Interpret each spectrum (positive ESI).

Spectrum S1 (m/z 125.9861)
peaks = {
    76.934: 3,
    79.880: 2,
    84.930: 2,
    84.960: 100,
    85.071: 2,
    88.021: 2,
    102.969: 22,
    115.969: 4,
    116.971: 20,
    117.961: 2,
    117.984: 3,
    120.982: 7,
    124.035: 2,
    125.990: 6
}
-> Likely inorganic or metal-containing ion. Estimated probability 0.80. Retention 13.4 min.

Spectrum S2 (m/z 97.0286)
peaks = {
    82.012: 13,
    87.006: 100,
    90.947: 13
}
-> Ion C5H5O2+, likely [M+H]+ of C5H4O2; structure open. Much of the strong signal is not assigned to this ion. Retention 13.4 min.

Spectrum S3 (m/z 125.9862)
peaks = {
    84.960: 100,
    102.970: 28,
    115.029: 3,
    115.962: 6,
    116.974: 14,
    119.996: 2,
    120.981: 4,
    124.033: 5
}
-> Likely inorganic or metal-containing ion. Estimated probability 0.80. Retention 13.4 min.

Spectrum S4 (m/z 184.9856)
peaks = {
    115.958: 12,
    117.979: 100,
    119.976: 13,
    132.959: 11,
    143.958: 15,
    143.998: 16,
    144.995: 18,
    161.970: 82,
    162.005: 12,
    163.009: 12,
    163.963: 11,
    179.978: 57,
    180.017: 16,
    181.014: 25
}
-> Likely inorganic or metal-containing ion. A better scan would help confirm this. Estimated probability 0.78. Retention 13.4 min.

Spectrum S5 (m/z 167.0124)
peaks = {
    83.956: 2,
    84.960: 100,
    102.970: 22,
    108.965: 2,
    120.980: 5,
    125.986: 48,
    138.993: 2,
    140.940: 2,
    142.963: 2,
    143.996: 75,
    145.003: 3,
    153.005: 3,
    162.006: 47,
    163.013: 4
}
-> Likely inorganic or metal-containing ion. Estimated probability 0.80. Retention 13.4 min.

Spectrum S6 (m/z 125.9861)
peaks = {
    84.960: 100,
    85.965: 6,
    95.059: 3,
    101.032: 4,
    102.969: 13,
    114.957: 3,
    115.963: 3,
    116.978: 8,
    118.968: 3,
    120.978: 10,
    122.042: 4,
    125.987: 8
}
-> Likely calcium adduct ion: CaC3H4NO2+. Estimated probability 0.65. Retention 13.4 min.

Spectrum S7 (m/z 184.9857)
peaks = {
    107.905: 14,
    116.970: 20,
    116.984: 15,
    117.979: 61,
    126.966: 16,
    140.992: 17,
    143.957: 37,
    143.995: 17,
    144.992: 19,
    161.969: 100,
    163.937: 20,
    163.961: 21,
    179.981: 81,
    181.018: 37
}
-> Likely inorganic or metal-containing ion. A better scan would help confirm this. Estimated probability 0.78. Retention 13.4 min.

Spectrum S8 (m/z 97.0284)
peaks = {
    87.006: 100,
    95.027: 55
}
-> Tentative composition C5H5O2+. A better scan would help confirm this. Retention 13.4 min.

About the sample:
Sample origin: Mus musculus
Instrument: Bruker impact HD (Q-TOF)
Study design: Metabolomics of maternal and fetal tissues and biofluids in a mouse maternal immune stimulation (MIA) model at embryonic day 17.5. Dams were injected with saline or poly(I:C), and many organs were sampled to study the fetomaternal metabolome and the microbiome's role.
Preparation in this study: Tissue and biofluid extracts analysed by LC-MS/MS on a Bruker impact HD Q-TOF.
Treatment: poly(I:C) (maternal immune stimulation)
Time: embryonic day 17.5
Material: urine
Title: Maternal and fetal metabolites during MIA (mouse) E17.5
